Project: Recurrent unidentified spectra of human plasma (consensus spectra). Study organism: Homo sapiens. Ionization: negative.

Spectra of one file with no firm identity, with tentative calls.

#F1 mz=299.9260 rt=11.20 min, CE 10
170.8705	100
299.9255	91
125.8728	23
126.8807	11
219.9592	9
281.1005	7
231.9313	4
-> Reads as inorganic or metal-containing ion. Estimated probability 0.80.

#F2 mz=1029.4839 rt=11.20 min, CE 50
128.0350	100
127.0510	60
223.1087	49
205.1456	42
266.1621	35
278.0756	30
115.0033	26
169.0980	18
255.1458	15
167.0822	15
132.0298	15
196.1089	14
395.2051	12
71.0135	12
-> Fragments with one fitting formula: 169.0980 C8H13N2O2-, 167.0822 C8H11N2O2-, 128.0350 C5H6NO3-, 127.0510 C5H7N2O2-, 115.0033 C4H3O4-, 71.0135 C3H3O2-.

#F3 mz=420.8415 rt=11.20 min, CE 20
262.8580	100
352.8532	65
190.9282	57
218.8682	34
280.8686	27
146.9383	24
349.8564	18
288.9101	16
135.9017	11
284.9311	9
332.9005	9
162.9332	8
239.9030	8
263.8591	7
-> Reads as inorganic or metal-containing ion. Estimated probability 0.80.

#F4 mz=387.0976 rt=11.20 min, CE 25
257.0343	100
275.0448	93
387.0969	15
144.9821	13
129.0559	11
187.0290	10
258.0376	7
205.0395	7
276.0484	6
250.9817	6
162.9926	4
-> Fragments with one fitting formula: 129.0559 C6H9O3-. Candidate ion formulas, none certain: C14H19N4O7S- (76% of fragment height).

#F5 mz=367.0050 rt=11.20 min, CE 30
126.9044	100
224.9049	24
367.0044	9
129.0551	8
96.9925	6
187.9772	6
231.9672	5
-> Reads as inorganic or metal-containing ion. Estimated probability 0.80.

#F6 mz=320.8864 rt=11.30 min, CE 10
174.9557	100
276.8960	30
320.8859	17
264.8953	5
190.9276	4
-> Reads as inorganic or metal-containing ion. Estimated probability 0.80.

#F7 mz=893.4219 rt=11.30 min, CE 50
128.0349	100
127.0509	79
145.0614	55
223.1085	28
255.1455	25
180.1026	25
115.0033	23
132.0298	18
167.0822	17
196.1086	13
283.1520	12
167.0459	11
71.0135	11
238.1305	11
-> Fragments with one fitting formula: 167.0822 C8H11N2O2-, 145.0614 C5H9N2O3-, 128.0349 C5H6NO3-, 127.0509 C5H7N2O2-, 115.0033 C4H3O4-, 71.0135 C3H3O2-.

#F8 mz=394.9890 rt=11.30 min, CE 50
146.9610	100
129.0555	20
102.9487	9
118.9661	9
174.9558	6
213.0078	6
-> Reads as inorganic or metal-containing ion. Estimated probability 0.80.
